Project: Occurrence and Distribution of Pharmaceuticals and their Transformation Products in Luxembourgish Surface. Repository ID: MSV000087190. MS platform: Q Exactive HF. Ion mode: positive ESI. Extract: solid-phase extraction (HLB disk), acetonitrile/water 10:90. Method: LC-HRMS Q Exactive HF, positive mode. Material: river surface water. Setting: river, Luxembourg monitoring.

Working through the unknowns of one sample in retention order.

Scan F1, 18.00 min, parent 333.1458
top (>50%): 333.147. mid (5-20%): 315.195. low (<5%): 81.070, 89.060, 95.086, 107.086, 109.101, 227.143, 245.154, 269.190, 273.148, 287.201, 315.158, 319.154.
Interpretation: By mass alone: 109.101 C8H13+, 107.086 C8H11+, 95.086 C7H11+, 89.060 C4H9O2+, 81.070 C6H9+. Commonly read as 89.060 (polyethylene glycol unit), though other structures fit.

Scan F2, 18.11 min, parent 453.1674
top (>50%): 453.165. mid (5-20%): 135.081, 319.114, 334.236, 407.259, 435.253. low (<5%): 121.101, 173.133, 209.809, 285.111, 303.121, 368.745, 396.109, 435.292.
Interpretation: By mass alone: 173.133 C13H17+, 135.081 C9H11O+, 121.101 C9H13+.

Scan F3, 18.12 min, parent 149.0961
top (>50%): 149.096 [precursor]. mid (5-20%): 93.070 [C7H9+], 105.070 [C8H9+], 121.029, 121.065 [C8H9O+], 121.101 [C9H13+]. low (<5%): 65.039 [C5H5+], 79.054 [C6H7+], 81.070 [C6H9+], 91.054 [C7H7+], 105.034 [C7H5O+], 107.086 [C8H11+], 119.086 [C9H11+], 133.065 [C9H9O+].
Interpretation: Ion formula C10H13O+; adduct and structure open.

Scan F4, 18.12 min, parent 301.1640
top (>50%): 255.174, 283.169, 283.205, 301.162 [precursor]. high (20-50%): 95.086 [C7H11+], 109.102 [C8H13+], 161.096 [C11H13O+], 171.117 [C13H15+], 173.133 [C13H17+], 189.091 [C12H13O2+], 213.128, 227.144, 241.123, 255.211.
Interpretation: Tentative composition C15H25O6+. This ion alone may not settle the call.

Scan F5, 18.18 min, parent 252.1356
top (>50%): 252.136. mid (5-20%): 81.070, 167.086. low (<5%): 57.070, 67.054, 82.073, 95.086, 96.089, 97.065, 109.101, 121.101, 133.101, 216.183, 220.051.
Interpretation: By mass alone: 133.101 C10H13+, 121.101 C9H13+, 109.101 C8H13+, 97.065 C6H9O+, 95.086 C7H11+, 81.070 C6H9+, 67.054 C5H7+, 57.070 C4H9+. Formula candidates: C10H23NO4P+, score 0.11.

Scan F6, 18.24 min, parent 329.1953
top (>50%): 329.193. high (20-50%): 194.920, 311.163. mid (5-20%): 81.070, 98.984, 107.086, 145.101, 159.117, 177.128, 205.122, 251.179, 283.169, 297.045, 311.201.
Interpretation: Tentative composition C17H29O6+. The call may need more than this one scan.

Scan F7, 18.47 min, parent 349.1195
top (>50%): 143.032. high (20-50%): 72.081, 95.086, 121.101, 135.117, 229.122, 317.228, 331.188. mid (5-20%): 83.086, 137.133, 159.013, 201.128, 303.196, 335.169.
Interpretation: By mass alone: 137.133 C10H17+, 135.117 C10H15+, 121.101 C9H13+, 95.086 C7H11+, 83.086 C6H11+, 72.081 C4H10N+.

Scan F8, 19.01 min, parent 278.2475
top (>50%): 81.070 [C6H9+], 95.086 [C7H11+], 243.211 [C18H27+], 261.221 [C18H29O+]. high (20-50%): 67.054 [C5H7+], 107.086 [C8H11+], 109.101 [C8H13+], 121.101 [C9H13+], 123.117 [C9H15+], 135.117 [C10H15+], 149.133 [C11H17+], 163.148 [C12H19+], 177.164 [C13H21+], 278.248 [precursor].
Interpretation: Likely the lipid FA 18:3 amide (C18H31NO, [M+H]+).

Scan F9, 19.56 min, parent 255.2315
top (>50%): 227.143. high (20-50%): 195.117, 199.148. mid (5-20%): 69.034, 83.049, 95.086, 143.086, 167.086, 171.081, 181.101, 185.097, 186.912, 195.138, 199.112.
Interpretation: Tentative composition C16H31O2+. The call may need more than this one scan. Some main peaks are unassigned, so the spectrum may be mixed.

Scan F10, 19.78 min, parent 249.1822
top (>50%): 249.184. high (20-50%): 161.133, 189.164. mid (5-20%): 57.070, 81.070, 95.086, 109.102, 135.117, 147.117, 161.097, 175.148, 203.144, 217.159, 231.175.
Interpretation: By mass alone: 109.102 C8H13+, 95.086 C7H11+, 81.070 C6H9+, 57.070 C4H9+.

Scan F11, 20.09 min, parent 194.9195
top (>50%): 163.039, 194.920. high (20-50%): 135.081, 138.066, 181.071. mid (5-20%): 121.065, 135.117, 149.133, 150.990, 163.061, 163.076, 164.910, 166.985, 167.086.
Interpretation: Neutral losses: CH2O to 164.910.

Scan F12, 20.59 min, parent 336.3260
top (>50%): 69.070 [C5H9+], 81.070 [C6H9+], 83.086 [C6H11+], 95.086 [C7H11+], 97.102 [C7H13+], 109.101 [C8H13+], 123.117 [C9H15+], 319.300 [C22H39O+]. high (20-50%): 67.054 [C5H7+], 121.101 [C9H13+], 135.117 [C10H15+], 137.133 [C10H17+], 301.289 [C22H37+], 336.327 [precursor].
Interpretation: Tentatively the lipid FA 22:2 amide (C22H41NO, [M+H]+).

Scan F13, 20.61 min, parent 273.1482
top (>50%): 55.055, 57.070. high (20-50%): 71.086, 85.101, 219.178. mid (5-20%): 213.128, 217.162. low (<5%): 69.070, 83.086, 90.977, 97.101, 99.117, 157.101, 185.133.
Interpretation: Formula candidates: C17H21O3+, score 0.64. If C17H21O3+: main product ions: 213.128 C15H17O+, 97.101 C7H13+, 85.101 C6H13+, 71.086 C5H11+, 69.070 C5H9+, 57.070 C4H9+, 55.055 C4H7+.

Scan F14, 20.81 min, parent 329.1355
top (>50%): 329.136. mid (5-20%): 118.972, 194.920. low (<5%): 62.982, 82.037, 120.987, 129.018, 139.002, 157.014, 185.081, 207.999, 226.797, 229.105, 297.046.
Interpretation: By mass alone: 157.014 C6H5O5+.

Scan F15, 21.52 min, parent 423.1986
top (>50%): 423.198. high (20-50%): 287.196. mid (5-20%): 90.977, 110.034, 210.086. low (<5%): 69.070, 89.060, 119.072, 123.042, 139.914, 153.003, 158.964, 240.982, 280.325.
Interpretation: By mass alone: 89.060 C4H9O2+, 69.070 C5H9+.

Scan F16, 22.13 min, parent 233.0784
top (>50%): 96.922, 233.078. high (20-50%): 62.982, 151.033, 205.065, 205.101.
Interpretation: Tentative composition C11H14NaO4+.

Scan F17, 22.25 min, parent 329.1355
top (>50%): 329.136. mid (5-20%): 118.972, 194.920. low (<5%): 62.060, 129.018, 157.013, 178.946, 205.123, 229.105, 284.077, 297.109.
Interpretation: Neutral losses: CH4O to 297.109, C2H7N to 284.077. By mass alone: 62.060 C2H8NO+.

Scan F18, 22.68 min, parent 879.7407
top (>50%): 879.742 [precursor]. high (20-50%): 69.070 [C5H9+], 81.070 [C6H9+], 83.086 [C6H11+], 95.086 [C7H11+], 97.101 [C7H13+], 109.101 [C8H13+], 575.504, 577.519, 597.486, 599.503, 601.520, 623.502 [C39H68NaO4+]. mid (5-20%): 71.086 [C5H11+].
Interpretation: Ion C55H100NaO6+, likely [M+Na]+ of C55H100O6; structure open.

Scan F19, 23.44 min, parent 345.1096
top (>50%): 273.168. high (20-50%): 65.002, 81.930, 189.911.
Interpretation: Tentative composition C20H18NaO4+.

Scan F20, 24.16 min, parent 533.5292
top (>50%): 57.070 [C4H9+], 69.070 [C5H9+], 71.086 [C5H11+], 83.086 [C6H11+], 97.101 [C7H13+], 149.133 [C11H17+]. high (20-50%): 55.054 [C4H7+], 81.070 [C6H9+], 85.101 [C6H13+], 95.086 [C7H11+], 111.117 [C8H15+], 121.101 [C9H13+], 135.117 [C10H15+], 219.211 [C16H27+].
Interpretation: Ion C36H69O2+, likely [M+H]+ of C36H68O2; structure open.
Candidates for C36H68O2 [M+H]+, with the chance of each: [(Z)-icos-8-enyl] (Z)-hexadec-6-enoate, CCCCCCCCCC=CCCCCC(=O)OCCCCCCCC=CCCCCCCCCCCC, p=30%; other, p=70%

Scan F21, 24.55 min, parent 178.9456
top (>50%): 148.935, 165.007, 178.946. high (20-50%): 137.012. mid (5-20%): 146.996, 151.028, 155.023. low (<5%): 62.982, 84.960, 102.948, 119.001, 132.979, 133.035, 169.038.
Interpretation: Likely inorganic or metal-containing ion. This scan alone may not settle the call.

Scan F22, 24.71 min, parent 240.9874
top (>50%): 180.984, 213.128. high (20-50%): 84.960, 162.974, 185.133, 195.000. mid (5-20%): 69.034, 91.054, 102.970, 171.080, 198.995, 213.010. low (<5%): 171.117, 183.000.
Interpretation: Likely inorganic or metal-containing ion.

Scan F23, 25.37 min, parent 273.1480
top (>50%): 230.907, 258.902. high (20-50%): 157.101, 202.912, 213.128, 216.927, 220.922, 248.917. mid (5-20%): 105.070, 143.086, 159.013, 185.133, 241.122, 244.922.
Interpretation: Neutral losses: CH4O to 241.122, C2H4O2 to 213.128. By mass alone: 157.101 C12H13+, 143.086 C11H11+, 105.070 C8H9+.

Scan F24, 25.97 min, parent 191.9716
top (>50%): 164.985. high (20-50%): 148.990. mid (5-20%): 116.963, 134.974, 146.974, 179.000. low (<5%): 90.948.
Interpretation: Likely inorganic or metal-containing ion.
